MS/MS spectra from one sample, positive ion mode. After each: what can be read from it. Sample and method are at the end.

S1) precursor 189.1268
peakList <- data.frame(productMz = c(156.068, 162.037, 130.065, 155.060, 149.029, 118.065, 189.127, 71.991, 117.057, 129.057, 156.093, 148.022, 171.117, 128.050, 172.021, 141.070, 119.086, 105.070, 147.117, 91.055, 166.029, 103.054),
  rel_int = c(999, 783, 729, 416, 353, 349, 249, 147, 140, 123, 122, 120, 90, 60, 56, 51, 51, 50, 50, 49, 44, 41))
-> Ion formula probably C13H17O+. Another ion of the same compound would help confirm this. Much of the strong signal is not assigned to this ion. Elutes at 6.1 min.

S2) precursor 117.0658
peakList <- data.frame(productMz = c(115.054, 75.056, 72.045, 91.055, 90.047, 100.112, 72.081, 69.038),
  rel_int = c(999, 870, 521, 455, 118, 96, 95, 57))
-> Ion C4H9N2O2+, likely [M+H]+ of C4H8N2O2; structure open. Elutes at 6.1 min.

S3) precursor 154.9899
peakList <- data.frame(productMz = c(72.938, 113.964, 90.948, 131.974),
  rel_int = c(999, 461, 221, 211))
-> Likely inorganic or metal-containing ion. Elutes at 6.1 min.

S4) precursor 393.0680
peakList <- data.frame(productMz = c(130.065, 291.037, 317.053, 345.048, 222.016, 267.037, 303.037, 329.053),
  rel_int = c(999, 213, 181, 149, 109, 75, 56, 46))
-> Formula candidates: C16H17N4O4S2+ (100% of fragment height). Top candidate: [M+H]+ of C16H16N4O4S2. If C16H17N4O4S2+: fragments: 345.048 C15H13N4O2S2+, 329.053 C15H13N4OS2+, 317.053 C14H13N4OS2+, 303.037 C13H11N4OS2+, 291.037 C12H11N4OS2+, 267.037 C10H11N4OS2+, 222.016 C9H8N3S2+, 130.065 C9H8N+. Elutes at 6.1 min.

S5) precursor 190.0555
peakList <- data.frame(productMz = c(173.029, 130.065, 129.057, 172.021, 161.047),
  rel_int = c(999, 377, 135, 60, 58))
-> Neutral losses: NH3 to 173.029. Fragments with one fitting formula: 130.065 C9H8N+. Possible markers: 130.065 (indole methylene). Elutes at 6.1 min.

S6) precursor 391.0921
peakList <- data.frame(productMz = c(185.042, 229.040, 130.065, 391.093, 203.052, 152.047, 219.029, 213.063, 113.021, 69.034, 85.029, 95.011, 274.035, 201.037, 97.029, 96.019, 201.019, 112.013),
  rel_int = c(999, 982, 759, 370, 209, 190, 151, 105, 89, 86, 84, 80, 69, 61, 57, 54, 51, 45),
  ion = c(NA, "C10H10N2NaOS+", "C9H8N+", "C16H20N2NaO6S+ precursor", NA, "C9H7NNa+", NA, "C10H10N2NaO2+", "C3H6NaO3+", "C4H5O+", "C4H5O2+", "C3H4NaO2+", NA, NA, "C5H5O2+", NA, NA, NA))
-> Tentatively 3-Indolylmethyldesulfoglucosinolate, OCC1OC(SC(Cc2c[nH]c3ccccc23)=NO)C(O)C(O)C1O (C16H20N2O6S, [M+Na]+). Elutes at 6.1 min.
Chance of each structure for C16H20N2O6S [M+Na]+: 53% 3-Indolylmethyldesulfoglucosinolate, OCC1OC(SC(Cc2c[nH]c3ccccc23)=NO)C(O)C(O)C1O; 3% OCC1OC(ON=C(S)Cc2c[nH]c3ccccc23)C(O)C(O)C1O (in silico); 44% not listed

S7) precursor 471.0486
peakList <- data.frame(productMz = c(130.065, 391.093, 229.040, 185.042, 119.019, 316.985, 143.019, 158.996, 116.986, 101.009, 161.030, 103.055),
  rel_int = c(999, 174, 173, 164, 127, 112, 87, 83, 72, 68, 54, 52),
  ion = c("C9H8N+", NA, NA, NA, NA, NA, "C2H7O7+", "C2H7O6S+", NA, NA, NA, "C8H7+"))
-> [M+Na]+ of C16H20N2O9S2; probably Indolylmethyl glucosinolate, O=S(=O)(O)ON=C(Cc1c[nH]c2ccccc12)SC1OC(CO)C(O)C(O)C1O or a near isomer. Elutes at 6.1 min.
Chance of each structure for C16H20N2O9S2 [M+Na]+: 15% Indolylmethyl glucosinolate, O=S(=O)(O)ON=C(Cc1c[nH]c2ccccc12)SC1OC(CO)C(O)C(O)C1O; 5% O=S(=O)(O)ON=C(Cc1cc2ccccc2[nH]1)SC1OC(CO)C(O)C(O)C1O; 80% not listed

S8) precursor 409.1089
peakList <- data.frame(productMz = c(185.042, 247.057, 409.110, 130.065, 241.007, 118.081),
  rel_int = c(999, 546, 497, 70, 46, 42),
  ion = c("C6H10NaO5+", "C11H12NaO5+", "C17H22NaO10+ precursor", NA, NA, NA))
-> Tentatively Sinapoylhexoside, COc1cc(C=CC(=O)OC2OC(CO)C(O)C(O)C2O)cc(OC)c1O or a related isomer (C17H22O10, [M+Na]+). A better scan would help confirm this. Elutes at 6.1 min.
Chance of each structure for C17H22O10 [M+Na]+: 11% Sinapoylhexoside, COc1cc(C=CC(=O)OC2OC(CO)C(O)C(O)C2O)cc(OC)c1O; 6% Sinapic acid O-glucoside, COc1cc(C=CC(=O)O)cc(OC)c1OC1OC(CO)C(O)C(O)C1O; 83% not listed

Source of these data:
Source: Arabidopsis thaliana
Mass spectrometer: Q Exactive
Study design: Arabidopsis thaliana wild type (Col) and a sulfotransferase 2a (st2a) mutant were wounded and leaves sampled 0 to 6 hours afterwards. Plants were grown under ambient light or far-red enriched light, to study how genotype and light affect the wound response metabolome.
Treatment: wounding
Setting: ambient light
Method: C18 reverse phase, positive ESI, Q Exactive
Time: 0 h after wounding
Extract: methanol-water (1:1)
Genotype: sulfotransferase 2a mutant
Material: leaves
Project: Athaliana WT mutant 0-6h positive mode
